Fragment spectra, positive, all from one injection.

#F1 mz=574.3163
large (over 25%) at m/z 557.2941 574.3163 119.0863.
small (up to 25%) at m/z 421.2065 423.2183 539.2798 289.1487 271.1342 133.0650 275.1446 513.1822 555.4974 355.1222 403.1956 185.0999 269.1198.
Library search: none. Formula: undetermined. Neutral losses: NH3 to 557.2941. By mass alone: 119.0863 C9H11+. RT 1.8 min.

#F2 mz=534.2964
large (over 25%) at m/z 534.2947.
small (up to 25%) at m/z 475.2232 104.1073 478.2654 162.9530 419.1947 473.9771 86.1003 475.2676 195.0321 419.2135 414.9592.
C24H50KNO7P+; most likely C24H50NO7P as [M+K]+. No structure assigned. Confidence 0.79. RT 1.7 min.
Fragment ions: m/z 534.2947 precursor; m/z 475.2232 C21H41KO7P+ loss of C3H9N; m/z 419.1947 C18H37KO6P+ loss of C6H13NO; m/z 104.1073 C5H14NO+

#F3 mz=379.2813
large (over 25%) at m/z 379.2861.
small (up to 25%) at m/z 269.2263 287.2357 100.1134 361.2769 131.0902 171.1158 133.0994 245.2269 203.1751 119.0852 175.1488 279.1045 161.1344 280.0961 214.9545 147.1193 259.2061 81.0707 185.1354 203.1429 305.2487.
A weak lead: MG 20:4, C23H38O4, [M+H]+. RT 2.2 min.

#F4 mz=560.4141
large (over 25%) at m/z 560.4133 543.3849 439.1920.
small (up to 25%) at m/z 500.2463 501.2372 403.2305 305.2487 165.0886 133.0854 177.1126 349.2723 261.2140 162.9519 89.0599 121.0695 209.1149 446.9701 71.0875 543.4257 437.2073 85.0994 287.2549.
Tentative composition C30H58NO8+. This scan alone may not settle the call. RT 1.7 min.

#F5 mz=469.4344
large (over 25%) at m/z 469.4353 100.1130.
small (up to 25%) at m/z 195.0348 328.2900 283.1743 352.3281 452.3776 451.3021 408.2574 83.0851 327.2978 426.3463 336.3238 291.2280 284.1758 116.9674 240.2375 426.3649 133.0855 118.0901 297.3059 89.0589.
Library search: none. Ranked ion formulas (unconfirmed): C28H57N2O3+ (score 0.08, explains 26%). By mass alone: 100.1130 C6H14N+. RT 2.1 min.

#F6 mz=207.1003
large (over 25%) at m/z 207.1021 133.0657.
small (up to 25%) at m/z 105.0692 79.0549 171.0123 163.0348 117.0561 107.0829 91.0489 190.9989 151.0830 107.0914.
Tentative composition C12H15O3+. This spectrum alone may not be enough to confirm it. Confidence 0.55. RT 1.7 min.
Fragment ions: m/z 207.1021 precursor; m/z 133.0657 C9H9O+ loss of C3H6O2; m/z 105.0692 C8H9+ loss of C4H6O3; m/z 79.0549 C6H7+ loss of C6H8O3

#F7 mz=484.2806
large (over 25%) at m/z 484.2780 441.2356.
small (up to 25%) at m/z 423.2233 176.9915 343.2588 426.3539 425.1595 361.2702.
Tentative composition C23H44NNaO6P+. This scan alone may not settle the call. RT 1.7 min.

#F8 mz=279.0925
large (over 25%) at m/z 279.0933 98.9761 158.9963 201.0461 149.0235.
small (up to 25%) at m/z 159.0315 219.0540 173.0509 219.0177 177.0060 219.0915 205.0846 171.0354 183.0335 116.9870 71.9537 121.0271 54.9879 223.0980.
Ion formula C18H16OP+; adduct and structure open. Some main peaks are unassigned, so the spectrum may be mixed. RT 1.6 min.

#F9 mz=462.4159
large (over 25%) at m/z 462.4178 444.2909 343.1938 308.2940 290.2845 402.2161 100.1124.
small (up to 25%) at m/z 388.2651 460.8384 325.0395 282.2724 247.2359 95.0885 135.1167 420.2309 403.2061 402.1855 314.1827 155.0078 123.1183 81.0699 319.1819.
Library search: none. Formula: undetermined. By mass alone: 135.1167 C10H15+, 100.1124 C6H14N+, 81.0699 C6H9+. RT 1.9 min.

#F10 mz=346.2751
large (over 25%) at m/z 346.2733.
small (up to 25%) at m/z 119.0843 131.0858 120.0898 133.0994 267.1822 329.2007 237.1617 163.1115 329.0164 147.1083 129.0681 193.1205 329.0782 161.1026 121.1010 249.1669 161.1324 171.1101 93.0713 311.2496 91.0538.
Tentative composition C22H36NO2+. This scan alone may not settle the call. RT 1.7 min.

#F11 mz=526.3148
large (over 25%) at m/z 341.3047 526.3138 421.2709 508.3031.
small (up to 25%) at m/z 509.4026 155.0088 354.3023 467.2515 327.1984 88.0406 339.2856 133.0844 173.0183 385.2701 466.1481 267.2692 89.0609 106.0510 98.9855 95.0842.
A weak lead: LPS 18:0, C24H48NO9P, [M+H]+. Confidence 0.64. RT 1.7 min.
Fragment ions: m/z 526.3138 precursor; m/z 508.3031 C24H47NO8P+ loss of H2O; m/z 421.2709 C21H42O6P+ loss of C3H7NO3; m/z 354.3023 C21H40NO3+ loss of C3H9O6P; m/z 341.3047 C21H41O3+ loss of C3H8NO6P

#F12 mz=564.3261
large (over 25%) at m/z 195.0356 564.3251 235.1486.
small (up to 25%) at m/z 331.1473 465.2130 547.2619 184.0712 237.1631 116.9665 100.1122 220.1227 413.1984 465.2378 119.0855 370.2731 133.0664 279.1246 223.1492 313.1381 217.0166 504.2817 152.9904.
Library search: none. Formula: undetermined. By mass alone: 119.0855 C9H11+, 100.1122 C6H14N+. RT 2.0 min.

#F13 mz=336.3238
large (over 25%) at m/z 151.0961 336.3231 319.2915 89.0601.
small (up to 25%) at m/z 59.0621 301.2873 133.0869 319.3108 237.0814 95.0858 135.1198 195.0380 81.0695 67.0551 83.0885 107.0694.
Tentative composition C22H42NO+. This scan alone may not settle the call. Some main peaks are unassigned, so the spectrum may be mixed. RT 1.9 min.

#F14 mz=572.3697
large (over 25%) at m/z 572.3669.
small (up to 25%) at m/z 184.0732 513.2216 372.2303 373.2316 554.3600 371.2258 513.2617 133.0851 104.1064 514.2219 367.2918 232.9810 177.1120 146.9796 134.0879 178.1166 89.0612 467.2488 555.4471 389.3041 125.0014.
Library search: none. Formula: undetermined. Neutral losses: H2O to 554.3600. By mass alone: 104.1064 C5H14NO+. Commonly read as 104.1064 (choline), though other structures fit. RT 1.9 min.

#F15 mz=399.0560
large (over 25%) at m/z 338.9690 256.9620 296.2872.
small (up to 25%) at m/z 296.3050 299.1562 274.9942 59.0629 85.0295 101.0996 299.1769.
Reads as inorganic or metal-containing ion. Confidence 0.80. RT 1.7 min.

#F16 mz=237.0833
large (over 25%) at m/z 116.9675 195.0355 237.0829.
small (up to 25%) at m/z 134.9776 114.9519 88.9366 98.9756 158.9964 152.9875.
Probably not a sample metabolite as such: calcium adduct ion, CaC8H21O3S+. Confidence 0.93. RT 1.7 min.

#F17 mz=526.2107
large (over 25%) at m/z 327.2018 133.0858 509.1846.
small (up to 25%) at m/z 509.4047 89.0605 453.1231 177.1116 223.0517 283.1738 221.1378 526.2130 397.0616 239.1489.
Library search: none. Ranked ion formulas (unconfirmed): C25H36NO9S+ (score 0.26, explains 89%). Neutral losses: NH3 to 509.1846. By mass alone: 89.0605 C4H9O2+. RT 2.1 min.

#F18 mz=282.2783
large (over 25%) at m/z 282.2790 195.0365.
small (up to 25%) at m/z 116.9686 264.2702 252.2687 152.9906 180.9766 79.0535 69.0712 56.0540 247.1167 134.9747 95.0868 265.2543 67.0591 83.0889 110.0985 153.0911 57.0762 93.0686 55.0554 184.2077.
Tentative composition C18H36NO+. This spectrum alone may not be enough to confirm it. RT 2.0 min.

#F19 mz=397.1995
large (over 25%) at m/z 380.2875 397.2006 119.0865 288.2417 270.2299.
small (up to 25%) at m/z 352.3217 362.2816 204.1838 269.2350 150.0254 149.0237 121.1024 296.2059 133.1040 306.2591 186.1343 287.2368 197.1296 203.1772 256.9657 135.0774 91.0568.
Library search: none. Formula: undetermined. By mass alone: 121.1024 C9H13+, 119.0865 C9H11+. RT 2.2 min.

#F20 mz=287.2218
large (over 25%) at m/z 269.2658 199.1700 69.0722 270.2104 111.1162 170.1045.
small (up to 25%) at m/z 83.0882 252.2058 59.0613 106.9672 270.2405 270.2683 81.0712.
C16H31O4+; most likely C16H30O4 as [M+H]+. No structure assigned. RT 1.7 min.

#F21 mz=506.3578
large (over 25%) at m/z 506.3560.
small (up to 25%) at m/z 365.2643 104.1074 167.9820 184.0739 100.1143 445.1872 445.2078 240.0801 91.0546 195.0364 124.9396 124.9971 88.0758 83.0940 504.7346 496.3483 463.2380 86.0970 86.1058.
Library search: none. Formula: undetermined. By mass alone: 104.1074 C5H14NO+, 91.0546 C7H7+, 88.0758 C4H10NO+, 86.0970 C5H12N+. Commonly read as 104.1074 (choline), though other structures fit. RT 1.7 min.

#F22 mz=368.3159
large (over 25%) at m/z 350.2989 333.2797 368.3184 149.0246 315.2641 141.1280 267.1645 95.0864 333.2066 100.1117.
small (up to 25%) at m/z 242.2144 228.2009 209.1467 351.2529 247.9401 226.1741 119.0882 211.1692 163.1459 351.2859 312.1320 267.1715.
Tentative composition C22H42NO3+. RT 1.6 min.

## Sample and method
Organism: Mus musculus
Strain: BL6 (C57BL/6J)
Method: QTOF positive mode
Treatment: high-fat diet (54% kcal lard)
Material: sciatic nerve
Genotype: db/+ heterozygote
Time: 36 weeks of age
Project: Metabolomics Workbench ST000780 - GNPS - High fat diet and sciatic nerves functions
